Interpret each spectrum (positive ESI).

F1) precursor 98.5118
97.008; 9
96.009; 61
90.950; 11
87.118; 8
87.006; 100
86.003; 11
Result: No formula scored well. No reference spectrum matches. Elutes at 664 s.

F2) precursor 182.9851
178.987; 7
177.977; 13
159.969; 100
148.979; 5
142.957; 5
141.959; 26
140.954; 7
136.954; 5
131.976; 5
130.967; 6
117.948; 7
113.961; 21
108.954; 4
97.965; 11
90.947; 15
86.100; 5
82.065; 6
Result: Reads as inorganic or metal-containing ion. Confidence 0.80. Elutes at 667 s.

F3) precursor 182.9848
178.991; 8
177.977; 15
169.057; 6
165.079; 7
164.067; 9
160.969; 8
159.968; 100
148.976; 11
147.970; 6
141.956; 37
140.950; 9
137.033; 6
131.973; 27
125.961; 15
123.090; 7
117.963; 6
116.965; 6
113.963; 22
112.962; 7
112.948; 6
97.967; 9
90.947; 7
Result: Reads as inorganic or metal-containing ion. This scan alone may not settle the call. Confidence 0.78. Elutes at 667 s.

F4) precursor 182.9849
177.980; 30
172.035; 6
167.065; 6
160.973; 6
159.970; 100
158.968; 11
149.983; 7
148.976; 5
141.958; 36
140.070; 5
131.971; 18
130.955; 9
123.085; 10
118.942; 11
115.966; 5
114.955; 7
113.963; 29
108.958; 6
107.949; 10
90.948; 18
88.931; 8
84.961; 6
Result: Reads as inorganic or metal-containing ion. This scan alone may not settle the call. Confidence 0.78. Elutes at 668 s.

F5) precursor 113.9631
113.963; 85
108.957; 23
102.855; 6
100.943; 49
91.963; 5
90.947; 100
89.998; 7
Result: Reads as inorganic or metal-containing ion. Confidence 0.80. Elutes at 671 s.

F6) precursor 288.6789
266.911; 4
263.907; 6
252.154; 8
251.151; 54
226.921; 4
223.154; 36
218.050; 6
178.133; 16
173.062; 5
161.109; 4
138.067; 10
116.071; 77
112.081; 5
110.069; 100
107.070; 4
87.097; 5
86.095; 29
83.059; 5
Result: Fragments with one fitting formula: 86.095 C5H12N+. Often a marker: 86.095 (leucine or isoleucine immonium); isomers are possible. No formula scored well. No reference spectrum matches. Elutes at 672 s.

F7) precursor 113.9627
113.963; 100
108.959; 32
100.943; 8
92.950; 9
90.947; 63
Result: Reads as inorganic or metal-containing ion. Confidence 0.80. Elutes at 672 s.

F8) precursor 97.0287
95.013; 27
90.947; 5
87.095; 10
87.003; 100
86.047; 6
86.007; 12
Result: Best ion formula, uncertain: C5H5O2+. This scan alone may not settle the call. Some main peaks are unassigned, so the spectrum may be mixed. Elutes at 673 s.

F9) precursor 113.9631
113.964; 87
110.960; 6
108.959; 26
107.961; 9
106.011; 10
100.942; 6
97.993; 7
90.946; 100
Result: Reads as inorganic or metal-containing ion. Confidence 0.80. Elutes at 673 s.

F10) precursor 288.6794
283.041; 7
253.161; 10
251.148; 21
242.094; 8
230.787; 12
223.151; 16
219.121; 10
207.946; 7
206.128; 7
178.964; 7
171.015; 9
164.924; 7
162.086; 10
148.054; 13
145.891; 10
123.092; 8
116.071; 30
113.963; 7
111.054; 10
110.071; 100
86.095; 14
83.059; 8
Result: Fragments with one fitting formula: 86.095 C5H12N+. No formula scored well. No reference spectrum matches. Elutes at 673 s.

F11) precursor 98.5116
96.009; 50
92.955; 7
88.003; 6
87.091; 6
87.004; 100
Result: No formula scored well. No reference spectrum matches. Elutes at 682 s.

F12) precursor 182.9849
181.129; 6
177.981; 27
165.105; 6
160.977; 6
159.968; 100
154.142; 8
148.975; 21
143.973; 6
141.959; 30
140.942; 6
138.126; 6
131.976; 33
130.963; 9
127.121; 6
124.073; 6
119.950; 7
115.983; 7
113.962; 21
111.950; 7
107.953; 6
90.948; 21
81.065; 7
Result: Reads as inorganic or metal-containing ion. This scan alone may not settle the call. Confidence 0.78. Elutes at 684 s.

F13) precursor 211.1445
211.146; 100 <C11H19N2O2+ precursor>
203.937; 2
194.949; 3
183.174; 1
183.148; 6 <C10H19N2O+ (loss of CO)>
180.931; 2
167.954; 1
166.120; 2
154.071; 8
150.967; 2
150.915; 2
149.945; 2
140.049; 2
138.128; 7 <C9H16N+ (loss of C2H3NO2)>
131.923; 2
129.935; 4
117.056; 3
114.080; 4
107.952; 2
98.066; 3
87.099; 2
86.097; 19 <C5H12N+ (loss of C6H7NO2)>
Result: C11H19N2O2+; most likely C11H18N2O2 as [M+H]+. No structure assigned. Confidence 0.87. Elutes at 685 s.
Candidates for C11H18N2O2 [M+H]+, with the chance of each: Cyclo(proline-leucine), CC(C)CC1NC(=O)C2CCCN2C1=O, p=16%; something else, p=84%

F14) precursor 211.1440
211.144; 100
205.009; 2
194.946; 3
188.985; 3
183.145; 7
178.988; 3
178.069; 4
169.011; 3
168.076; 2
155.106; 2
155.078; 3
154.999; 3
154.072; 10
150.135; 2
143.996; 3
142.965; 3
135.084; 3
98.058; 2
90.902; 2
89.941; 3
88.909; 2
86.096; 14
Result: C11H19N2O2+; most likely C11H18N2O2 as [M+H]+. No structure assigned. Elutes at 687 s.

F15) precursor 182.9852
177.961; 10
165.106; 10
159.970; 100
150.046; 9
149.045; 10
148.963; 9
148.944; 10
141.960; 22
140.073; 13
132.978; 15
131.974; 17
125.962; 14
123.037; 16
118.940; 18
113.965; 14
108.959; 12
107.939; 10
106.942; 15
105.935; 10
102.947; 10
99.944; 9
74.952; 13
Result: Reads as inorganic or metal-containing ion. This scan alone may not settle the call. Confidence 0.78. Elutes at 688 s.

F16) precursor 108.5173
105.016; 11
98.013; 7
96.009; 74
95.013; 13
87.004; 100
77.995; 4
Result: No formula scored well. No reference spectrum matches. Elutes at 690 s.

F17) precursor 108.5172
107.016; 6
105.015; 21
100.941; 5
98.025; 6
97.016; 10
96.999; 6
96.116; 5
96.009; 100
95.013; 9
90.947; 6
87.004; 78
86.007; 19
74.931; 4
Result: No formula scored well. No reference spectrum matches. Elutes at 690 s.

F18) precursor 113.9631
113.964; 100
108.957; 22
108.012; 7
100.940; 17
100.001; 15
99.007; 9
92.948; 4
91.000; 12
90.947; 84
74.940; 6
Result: Reads as inorganic or metal-containing ion. Confidence 0.80. Elutes at 691 s.

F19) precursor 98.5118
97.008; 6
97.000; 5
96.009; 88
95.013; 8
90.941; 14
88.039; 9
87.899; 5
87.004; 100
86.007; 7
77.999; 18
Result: No formula scored well. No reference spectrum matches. Elutes at 691 s.

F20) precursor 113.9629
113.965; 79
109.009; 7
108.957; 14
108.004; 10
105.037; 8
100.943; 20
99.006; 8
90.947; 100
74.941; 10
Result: Reads as inorganic or metal-containing ion. Confidence 0.80. Elutes at 691 s.

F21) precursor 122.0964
122.097; 30 <C8H12N+ precursor>
106.074; 7
105.070; 100 <C8H9+ (loss of NH3)>
Result: The ion is C8H12N+. This scan alone may not settle the call. Confidence 0.94. Elutes at 693 s.

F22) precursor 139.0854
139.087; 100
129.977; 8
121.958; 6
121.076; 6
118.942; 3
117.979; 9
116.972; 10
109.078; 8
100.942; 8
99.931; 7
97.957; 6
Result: Best ion formula, uncertain: C7H11N2O+. This scan alone may not settle the call. Elutes at 693 s.

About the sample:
Study organism: Escherichia coli
Instrument: maXis 4G
Study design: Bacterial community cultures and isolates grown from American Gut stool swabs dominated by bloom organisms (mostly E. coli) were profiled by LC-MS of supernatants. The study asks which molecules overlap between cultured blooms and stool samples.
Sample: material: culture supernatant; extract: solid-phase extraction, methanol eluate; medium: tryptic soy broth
Title: AMG Bloom Attack
